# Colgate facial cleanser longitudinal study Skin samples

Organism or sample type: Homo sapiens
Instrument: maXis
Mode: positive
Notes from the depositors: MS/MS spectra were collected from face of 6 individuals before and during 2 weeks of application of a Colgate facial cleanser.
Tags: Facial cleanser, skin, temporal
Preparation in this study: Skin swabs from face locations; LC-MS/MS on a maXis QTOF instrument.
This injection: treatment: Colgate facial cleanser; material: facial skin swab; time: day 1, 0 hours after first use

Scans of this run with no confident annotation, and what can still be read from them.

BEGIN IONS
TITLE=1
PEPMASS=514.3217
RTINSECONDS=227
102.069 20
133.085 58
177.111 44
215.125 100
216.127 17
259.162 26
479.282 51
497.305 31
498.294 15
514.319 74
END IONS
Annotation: Ion formula C23H48NO11+; adduct and structure open. A better scan would help confirm this.

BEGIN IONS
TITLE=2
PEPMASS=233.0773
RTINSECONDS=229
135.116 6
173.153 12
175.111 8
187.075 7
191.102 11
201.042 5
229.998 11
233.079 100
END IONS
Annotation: Tentative composition C11H14NaO4+. A better scan would help confirm this.

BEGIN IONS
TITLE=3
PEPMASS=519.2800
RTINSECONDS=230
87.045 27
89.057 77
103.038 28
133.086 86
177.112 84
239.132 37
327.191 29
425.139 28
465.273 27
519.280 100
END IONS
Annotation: Tentative composition C25H43O11+.

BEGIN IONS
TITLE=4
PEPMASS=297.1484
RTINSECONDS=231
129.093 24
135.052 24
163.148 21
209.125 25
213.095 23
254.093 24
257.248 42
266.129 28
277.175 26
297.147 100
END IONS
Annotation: Tentative composition C19H21O3+. Much of the strong signal is not assigned to this ion.

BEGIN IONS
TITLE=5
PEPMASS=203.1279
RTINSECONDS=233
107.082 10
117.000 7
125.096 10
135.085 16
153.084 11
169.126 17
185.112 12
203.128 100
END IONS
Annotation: Tentative composition C10H19O4+.

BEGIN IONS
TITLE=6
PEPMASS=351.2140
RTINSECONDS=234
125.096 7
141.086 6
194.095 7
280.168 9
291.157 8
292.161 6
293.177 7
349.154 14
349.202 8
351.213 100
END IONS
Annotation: Tentative composition C20H31O5+. A better scan would help confirm this.

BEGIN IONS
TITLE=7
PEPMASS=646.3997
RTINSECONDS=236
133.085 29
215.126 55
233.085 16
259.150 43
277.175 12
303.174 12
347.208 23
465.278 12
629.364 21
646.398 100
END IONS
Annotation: Ion formula C29H60NO14+; adduct and structure open. A better scan would help confirm this.

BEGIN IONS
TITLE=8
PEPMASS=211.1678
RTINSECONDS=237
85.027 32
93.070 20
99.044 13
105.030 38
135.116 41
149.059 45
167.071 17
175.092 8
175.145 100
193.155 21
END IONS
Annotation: Small ions: 135.116 C10H15+, 93.070 C7H9+.

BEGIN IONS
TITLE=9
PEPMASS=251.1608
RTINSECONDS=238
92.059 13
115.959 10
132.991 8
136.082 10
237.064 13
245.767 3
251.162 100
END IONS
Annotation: Tentative composition C13H24NaO3+. A better scan would help confirm this.

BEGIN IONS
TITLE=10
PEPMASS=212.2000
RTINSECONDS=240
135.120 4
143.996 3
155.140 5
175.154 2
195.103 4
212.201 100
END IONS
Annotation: Tentative composition C13H26NO+.

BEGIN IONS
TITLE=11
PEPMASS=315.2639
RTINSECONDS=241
149.058 15 C9H9O2+ loss of C8H26N2O
212.201 100 C13H26NO+ loss of C4H9NO2
213.203 14
315.264 21 C17H35N2O3+ (precursor)
END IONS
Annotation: Tentatively 2-[3-(decanoylamino)propyl-dimethylazaniumyl]acetate, CCCCCCCCCC(=O)NCCC[N+](C)(C)CC(=O)[O-] (C17H34N2O3, [M+H]+).
Possible structures for C17H34N2O3 [M+H]+ (probability): 2-[3-(decanoylamino)propyl-dimethylazaniumyl]acetate, CCCCCCCCCC(=O)NCCC[N+](C)(C)CC(=O)[O-]: 0.53 | not listed: 0.47

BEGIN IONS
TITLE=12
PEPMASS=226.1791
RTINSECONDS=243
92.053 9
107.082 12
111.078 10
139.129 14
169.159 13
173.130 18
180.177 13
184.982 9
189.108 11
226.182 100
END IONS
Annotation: Tentative composition C13H24NO2+. A better scan would help confirm this.

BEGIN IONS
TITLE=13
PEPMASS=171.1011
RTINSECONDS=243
93.034 25 C6H5O+ loss of C3H10O2
99.044 21 C5H7O2+ loss of C4H8O
101.024 17 C4H5O3+ loss of C5H10
111.084 28
125.096 38 C8H13O+ loss of CH2O2
126.097 14
129.986 12
171.101 100 C9H15O3+ (precursor)
END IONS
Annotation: Likely formula C9H14O3 ([M+H]+, ion C9H15O3+).
Possible structures for C9H14O3 [M+H]+ (probability): 3-pentoxy-3H-furan-2-one, CCCCCOC1C=COC1=O: 0.18 | 3-Hexenyl pyruvate, CCC=CCCOC(=O)C(C)=O: 0.06 | 3-acetyl-3,4,5-trimethyloxolan-2-one, CC(=O)C1(C)C(=O)OC(C)C1C: 0.04 | 3-acetyl-3-propyloxolan-2-one, CCCC1(C(C)=O)CCOC1=O: 0.03 | not listed: 0.69

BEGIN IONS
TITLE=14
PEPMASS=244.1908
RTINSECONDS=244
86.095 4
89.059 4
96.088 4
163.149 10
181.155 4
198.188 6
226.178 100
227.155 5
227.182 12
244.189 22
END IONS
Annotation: Ion formula C13H26NO3+; adduct and structure open. A better scan would help confirm this.

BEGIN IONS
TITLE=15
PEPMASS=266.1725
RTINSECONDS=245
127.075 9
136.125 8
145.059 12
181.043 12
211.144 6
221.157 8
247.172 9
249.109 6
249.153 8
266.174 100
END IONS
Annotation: Tentative composition C15H24NO3+. A better scan would help confirm this.
